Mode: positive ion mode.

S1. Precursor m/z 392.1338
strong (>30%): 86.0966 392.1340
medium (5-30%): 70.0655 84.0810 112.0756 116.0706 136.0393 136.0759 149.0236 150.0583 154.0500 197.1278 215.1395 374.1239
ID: Best ion formula, uncertain: C19H22NO8+. Estimated probability 0.59. tR 127 s.
Peaks: 392.1340 = C19H22NO8+ (precursor) | 374.1239 = C19H20NO7+ (loss of H2O) | 154.0500 = C7H8NO3+ | 149.0236 = C8H5O3+ | 136.0759 = C8H10NO+ | 136.0393 = C7H6NO2+ | 116.0706 = C5H10NO2+ | 112.0756 = C6H10NO+ | 86.0966 = C5H12N+ | 84.0810 = C5H10N+ | 70.0655 = C4H8N+

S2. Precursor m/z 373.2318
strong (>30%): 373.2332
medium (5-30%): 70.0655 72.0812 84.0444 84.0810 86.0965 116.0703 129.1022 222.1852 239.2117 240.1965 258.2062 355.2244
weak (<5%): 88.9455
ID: Formula candidates: C18H33N2O6+ (score 0.75, explains 89%). The first would be C18H32N2O6 as [M+H]+. Assuming C18H33N2O6+: peaks explained: 258.2062 C14H28NO3+, 240.1965 C14H26NO2+, 239.2117 C14H27N2O+, 222.1852 C14H24NO+, 129.1022 C6H13N2O+, 116.0703 C5H10NO2+, 86.0965 C5H12N+, 84.0810 C5H10N+, 84.0444 C4H6NO+, 72.0812 C4H10N+, 70.0655 C4H8N+. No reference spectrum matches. tR 126 s.

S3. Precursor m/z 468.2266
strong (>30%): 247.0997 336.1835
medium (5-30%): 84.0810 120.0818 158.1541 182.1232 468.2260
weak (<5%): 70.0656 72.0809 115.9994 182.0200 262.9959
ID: Neutral losses: C5H8O4 to 336.1835. By mass alone: 158.1541 C9H20NO+, 84.0810 C5H10N+. No formula scored well. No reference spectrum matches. tR 125 s.

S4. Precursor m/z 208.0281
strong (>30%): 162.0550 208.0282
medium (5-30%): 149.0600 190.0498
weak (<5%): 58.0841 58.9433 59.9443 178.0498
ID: Likely calcium adduct ion: CaC8H10NO3+. Estimated probability 0.52. tR 121 s.

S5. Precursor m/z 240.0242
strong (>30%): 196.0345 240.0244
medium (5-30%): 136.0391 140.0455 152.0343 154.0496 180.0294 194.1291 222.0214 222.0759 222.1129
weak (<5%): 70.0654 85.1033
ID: Neutral losses: CO2 to 196.0345. By mass alone: 140.0455 C5H6N3O2+. No formula scored well. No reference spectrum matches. tR 126 s.

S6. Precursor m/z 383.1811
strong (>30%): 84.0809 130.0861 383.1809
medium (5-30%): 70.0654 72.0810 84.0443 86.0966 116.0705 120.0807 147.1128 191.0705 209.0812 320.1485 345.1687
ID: Likely formula C18H26N2O7 ([M+H]+, ion C18H27N2O7+). Class: Carboxylic acids and derivatives. Estimated probability 0.72. tR 127 s.
Peaks: 383.1809 = C18H27N2O7+ (precursor) | 320.1485 = C17H22NO5+ (loss of CH5NO2) | 209.0812 = C11H13O4+ | 191.0705 = C11H11O3+ | 147.1128 = C6H15N2O2+ | 130.0861 = C6H12NO2+ | 120.0807 = C8H10N+ | 116.0705 = C5H10NO2+ | 86.0966 = C5H12N+ | 84.0809 = C5H10N+ | 84.0443 = C4H6NO+ | 72.0810 = C4H10N+ | 70.0654 = C4H8N+

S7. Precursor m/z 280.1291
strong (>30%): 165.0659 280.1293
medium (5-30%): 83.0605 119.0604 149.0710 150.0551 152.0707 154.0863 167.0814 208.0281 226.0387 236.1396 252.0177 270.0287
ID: Neutral losses: CO2 to 236.1396. By mass alone: 167.0814 C8H11N2O2+, 154.0863 C8H12NO2+, 152.0707 C8H10NO2+, 119.0604 C7H7N2+, 83.0605 C4H7N2+. No formula scored well. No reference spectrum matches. tR 124 s.

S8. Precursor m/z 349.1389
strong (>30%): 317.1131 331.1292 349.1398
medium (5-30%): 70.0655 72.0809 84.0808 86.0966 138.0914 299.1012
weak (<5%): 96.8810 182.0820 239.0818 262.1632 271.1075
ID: Likely formula C17H20N2O6 ([M+H]+, ion C17H21N2O6+). Estimated probability 0.84. tR 127 s.
Peaks: 349.1398 = C17H21N2O6+ (precursor) | 331.1292 = C17H19N2O5+ (loss of H2O) | 317.1131 = C16H17N2O5+ (loss of CH4O) | 271.1075 = C15H15N2O3+ (loss of C2H6O3) | 239.0818 = C14H11N2O2+ | 182.0820 = C9H12NO3+ | 138.0914 = C8H12NO+ | 86.0966 = C5H12N+ | 84.0808 = C5H10N+ | 72.0809 = C4H10N+ | 70.0655 = C4H8N+

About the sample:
Organism or sample type: Homo sapiens
Instrument: Q Exactive
Study design: Pilot metabolomics of people with rheumatoid arthritis on a diet intervention. Feces, blood plasma and blood serum were sampled before (day -14), at start (day 0) and after (day +14) the diet.
Run details: time: 14 days after diet start; material: feces; treatment: Rox diet; clinical group: rheumatoid arthritis
Dataset: Pilot Data - Human Rheumatoid arthritis
